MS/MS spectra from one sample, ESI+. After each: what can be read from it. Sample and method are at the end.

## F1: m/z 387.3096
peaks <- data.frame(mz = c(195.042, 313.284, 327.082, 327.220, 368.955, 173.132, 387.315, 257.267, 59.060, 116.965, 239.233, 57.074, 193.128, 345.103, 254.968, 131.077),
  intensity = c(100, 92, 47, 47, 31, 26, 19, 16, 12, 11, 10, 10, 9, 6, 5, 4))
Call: Tentative composition C22H43O5+. A better scan would help confirm this. Much of the strong signal is not assigned to this ion. RT 3.5 min.

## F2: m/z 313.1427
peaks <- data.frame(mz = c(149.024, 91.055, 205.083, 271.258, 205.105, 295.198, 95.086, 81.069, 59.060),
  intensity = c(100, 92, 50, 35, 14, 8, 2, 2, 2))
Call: [M+H]+ of C19H20O4; probably Benzyl butyl phthalate, CCCCOC(=O)c1ccccc1C(=O)OCc1ccccc1 or a near isomer. Class: Benzene and substituted derivatives. RT 3.2 min.
Structure candidates for C19H20O4 [M+H]+, most likely first: 45% Benzyl butyl phthalate, CCCCOC(=O)c1ccccc1C(=O)OCc1ccccc1; 55% something else

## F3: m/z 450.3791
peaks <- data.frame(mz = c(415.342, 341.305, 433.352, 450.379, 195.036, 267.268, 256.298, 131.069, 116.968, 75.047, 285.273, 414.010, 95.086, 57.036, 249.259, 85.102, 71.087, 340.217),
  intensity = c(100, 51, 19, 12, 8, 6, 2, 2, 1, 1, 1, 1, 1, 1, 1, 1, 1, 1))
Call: [M+NH4]+ of C24H48O6; a weak lead is 3-(2,3-Dihydroxypropoxy)-2-hydroxypropyl stearate, CCCCCCCCCCCCCCCCCC(=O)OCC(O)COCC(O)CO or something close to it. Class: Glycerolipids. RT 3.4 min.
Structure candidates for C24H48O6 [M+NH4]+, most likely first: 65% 3-(2,3-Dihydroxypropoxy)-2-hydroxypropyl stearate, CCCCCCCCCCCCCCCCCC(=O)OCC(O)COCC(O)CO; 9% CC(C)CCCCCCCCCCCCCCC(=O)OCC(O)COCC(O)CO; 4% CCCCCCCCCCCCCCCCCC(=O)OC(CO)COCC(O)CO; 4% [2-(2,3-dihydroxypropoxy)-3-hydroxypropyl] octadecanoate, CCCCCCCCCCCCCCCCCC(=O)OCC(CO)OCC(O)CO; 18% something else

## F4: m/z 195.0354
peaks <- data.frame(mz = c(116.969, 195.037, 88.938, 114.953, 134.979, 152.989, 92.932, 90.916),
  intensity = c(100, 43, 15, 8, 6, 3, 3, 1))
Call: Likely inorganic or metal-containing ion. RT 3.6 min.

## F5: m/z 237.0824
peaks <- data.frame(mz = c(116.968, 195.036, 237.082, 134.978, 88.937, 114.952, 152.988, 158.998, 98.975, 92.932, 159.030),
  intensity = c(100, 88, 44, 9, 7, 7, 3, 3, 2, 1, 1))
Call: Likely calcium adduct ion: CaC8H21O3S+. RT 3.5 min.

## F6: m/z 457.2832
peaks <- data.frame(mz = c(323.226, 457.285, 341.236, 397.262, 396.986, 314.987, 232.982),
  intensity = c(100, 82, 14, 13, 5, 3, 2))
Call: Candidate ion formulas, none certain: C30H37N2O2+ 0.09. Mass differences fit C2H4O2 to 397.262. RT 3.6 min.

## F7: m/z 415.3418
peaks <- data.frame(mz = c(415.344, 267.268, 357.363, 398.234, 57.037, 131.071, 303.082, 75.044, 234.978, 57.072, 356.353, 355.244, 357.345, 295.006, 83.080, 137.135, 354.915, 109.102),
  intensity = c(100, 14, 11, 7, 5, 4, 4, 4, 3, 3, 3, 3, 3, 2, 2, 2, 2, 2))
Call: Tentative composition C24H47O5+. A better scan would help confirm this. RT 3.4 min.

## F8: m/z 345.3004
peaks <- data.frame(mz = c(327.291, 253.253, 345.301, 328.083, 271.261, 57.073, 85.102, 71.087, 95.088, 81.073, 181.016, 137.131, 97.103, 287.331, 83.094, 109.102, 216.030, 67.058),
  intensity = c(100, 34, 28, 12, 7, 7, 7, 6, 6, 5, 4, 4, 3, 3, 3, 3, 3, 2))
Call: A weak lead: MG 17:0, C20H40O4, [M+H]+. A better scan would help confirm this. RT 3.2 min.

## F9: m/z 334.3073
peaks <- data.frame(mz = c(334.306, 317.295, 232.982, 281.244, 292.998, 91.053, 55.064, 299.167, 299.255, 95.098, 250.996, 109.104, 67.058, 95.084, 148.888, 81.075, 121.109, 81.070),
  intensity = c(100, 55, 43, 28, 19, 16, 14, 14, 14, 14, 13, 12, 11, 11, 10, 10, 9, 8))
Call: Fragments with one fitting formula: 81.070 C6H9+. RT 3.4 min.

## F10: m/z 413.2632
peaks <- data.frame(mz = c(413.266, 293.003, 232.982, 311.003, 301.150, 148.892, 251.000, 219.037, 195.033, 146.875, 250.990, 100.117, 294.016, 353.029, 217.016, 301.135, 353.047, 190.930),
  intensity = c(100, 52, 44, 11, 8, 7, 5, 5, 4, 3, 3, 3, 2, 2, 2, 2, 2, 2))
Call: Tentative composition C24H38NaO4+. Much of the strong signal is not assigned to this ion. RT 3.6 min.

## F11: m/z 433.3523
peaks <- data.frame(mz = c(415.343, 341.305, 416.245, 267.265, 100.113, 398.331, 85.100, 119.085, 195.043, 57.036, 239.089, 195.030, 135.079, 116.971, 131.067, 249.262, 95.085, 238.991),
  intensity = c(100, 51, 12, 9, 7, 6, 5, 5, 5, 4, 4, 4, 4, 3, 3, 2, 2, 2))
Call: Candidate ion formulas, none certain: C24H49O6+ 0.66; C25H45N4O2+ 0.32. The first would be C24H48O6 as [M+H]+. Mass differences fit H2O to 415.343. RT 3.4 min.

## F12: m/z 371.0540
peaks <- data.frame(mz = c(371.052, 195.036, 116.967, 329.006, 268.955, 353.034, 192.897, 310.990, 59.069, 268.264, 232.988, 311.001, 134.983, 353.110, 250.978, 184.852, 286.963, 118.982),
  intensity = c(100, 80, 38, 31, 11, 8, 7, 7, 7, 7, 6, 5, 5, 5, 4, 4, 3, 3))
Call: Likely metal adduct ion. RT 3.6 min.

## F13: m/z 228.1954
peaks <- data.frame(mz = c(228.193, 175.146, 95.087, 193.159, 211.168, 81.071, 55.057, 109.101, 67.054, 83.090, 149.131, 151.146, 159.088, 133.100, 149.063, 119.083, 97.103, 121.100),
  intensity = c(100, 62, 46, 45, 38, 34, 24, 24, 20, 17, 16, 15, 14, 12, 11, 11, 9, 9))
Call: Mass differences fit H2O + NH3 to 193.159. Fragments with one fitting formula: 109.101 C8H13+, 95.087 C7H11+, 81.071 C6H9+. RT 3.4 min.

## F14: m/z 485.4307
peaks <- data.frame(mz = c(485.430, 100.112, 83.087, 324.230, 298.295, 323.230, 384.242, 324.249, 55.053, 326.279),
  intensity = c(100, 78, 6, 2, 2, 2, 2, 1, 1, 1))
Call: Candidate ion formulas, none certain: C28H57N2O4+ 0.41. Fragments with one fitting formula: 100.112 C6H14N+, 83.087 C6H11+. RT 3.4 min.

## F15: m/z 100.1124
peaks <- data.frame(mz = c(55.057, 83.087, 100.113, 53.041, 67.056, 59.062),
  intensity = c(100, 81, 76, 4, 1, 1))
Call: The ion is C6H14N+. RT 3.5 min.

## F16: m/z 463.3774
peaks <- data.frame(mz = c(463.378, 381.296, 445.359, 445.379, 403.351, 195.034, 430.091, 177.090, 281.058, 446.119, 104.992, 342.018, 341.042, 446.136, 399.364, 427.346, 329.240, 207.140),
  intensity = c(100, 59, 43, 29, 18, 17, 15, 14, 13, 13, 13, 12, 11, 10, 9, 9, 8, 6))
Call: The ion is C29H51O4+. A better scan would help confirm this. Much of the strong signal is not assigned to this ion. RT 3.5 min.

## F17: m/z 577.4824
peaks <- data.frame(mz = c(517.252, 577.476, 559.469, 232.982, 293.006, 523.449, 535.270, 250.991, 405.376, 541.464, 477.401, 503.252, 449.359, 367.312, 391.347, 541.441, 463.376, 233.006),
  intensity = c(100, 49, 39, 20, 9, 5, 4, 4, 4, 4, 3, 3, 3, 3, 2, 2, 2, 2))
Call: Tentative composition C36H65O5+. A better scan would help confirm this. Much of the strong signal is not assigned to this ion. RT 3.2 min.

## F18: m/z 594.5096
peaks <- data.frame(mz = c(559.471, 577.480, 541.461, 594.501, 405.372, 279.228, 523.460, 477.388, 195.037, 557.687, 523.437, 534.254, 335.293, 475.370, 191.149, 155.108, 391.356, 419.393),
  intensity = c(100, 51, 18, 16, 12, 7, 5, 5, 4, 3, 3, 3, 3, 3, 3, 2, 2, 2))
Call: C36H68NO5+; most likely C36H64O5 as [M+NH4]+. No structure assigned. RT 3.3 min.

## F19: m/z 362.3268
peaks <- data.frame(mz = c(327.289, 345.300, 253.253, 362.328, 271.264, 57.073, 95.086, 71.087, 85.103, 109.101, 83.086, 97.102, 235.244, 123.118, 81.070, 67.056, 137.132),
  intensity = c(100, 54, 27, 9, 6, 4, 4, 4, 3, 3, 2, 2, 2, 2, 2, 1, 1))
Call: Probably MG 17:0, C20H40O4, as [M+NH4]+. RT 3.2 min.

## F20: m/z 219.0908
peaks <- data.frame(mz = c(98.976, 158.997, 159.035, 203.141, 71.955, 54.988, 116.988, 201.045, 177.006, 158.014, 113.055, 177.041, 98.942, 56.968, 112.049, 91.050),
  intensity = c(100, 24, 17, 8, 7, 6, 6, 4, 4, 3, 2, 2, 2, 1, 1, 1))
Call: Likely metal adduct ion. RT 3.6 min.

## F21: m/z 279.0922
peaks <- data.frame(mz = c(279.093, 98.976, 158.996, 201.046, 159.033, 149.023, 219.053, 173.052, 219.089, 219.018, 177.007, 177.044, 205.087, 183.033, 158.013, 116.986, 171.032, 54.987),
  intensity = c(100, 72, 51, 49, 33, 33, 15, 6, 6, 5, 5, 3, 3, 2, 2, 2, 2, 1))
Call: The ion is C18H16OP+. Much of the strong signal is not assigned to this ion. RT 3.4 min.

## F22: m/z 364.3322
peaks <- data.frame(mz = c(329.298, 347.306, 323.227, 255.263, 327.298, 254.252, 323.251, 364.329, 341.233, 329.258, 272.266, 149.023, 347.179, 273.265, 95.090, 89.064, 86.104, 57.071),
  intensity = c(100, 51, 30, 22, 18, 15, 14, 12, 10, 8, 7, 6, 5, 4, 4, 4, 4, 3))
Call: Tentative composition C20H47NO2P+. This ion alone may not settle the call. RT 3.3 min.

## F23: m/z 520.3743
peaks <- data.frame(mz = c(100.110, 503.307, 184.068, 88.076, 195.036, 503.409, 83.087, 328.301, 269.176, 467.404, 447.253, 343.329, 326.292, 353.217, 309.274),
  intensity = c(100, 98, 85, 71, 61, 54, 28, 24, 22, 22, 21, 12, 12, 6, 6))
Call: Tentative composition C27H55NO6P+. RT 3.4 min.

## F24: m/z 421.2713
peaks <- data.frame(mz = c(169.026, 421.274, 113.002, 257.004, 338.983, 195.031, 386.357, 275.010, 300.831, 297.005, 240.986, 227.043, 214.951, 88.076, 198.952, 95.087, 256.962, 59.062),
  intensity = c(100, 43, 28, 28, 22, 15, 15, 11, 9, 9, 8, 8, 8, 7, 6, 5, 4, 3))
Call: Fragments with one fitting formula: 95.087 C7H11+, 88.076 C4H10NO+. RT 3.4 min.

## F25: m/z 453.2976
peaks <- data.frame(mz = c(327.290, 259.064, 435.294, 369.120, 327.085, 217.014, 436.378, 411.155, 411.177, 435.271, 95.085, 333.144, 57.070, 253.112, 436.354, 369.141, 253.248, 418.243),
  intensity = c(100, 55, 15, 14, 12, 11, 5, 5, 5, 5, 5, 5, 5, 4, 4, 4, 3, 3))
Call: Tentative composition C22H46O7P+. A better scan would help confirm this. RT 3.3 min.

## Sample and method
Source: Homo sapiens
Study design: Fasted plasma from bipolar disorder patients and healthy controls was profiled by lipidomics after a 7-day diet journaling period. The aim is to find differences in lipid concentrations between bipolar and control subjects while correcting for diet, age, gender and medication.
Clinical group: bipolar disorder (type I)
Method: positive mode QTOF
Material: fasted plasma
Project: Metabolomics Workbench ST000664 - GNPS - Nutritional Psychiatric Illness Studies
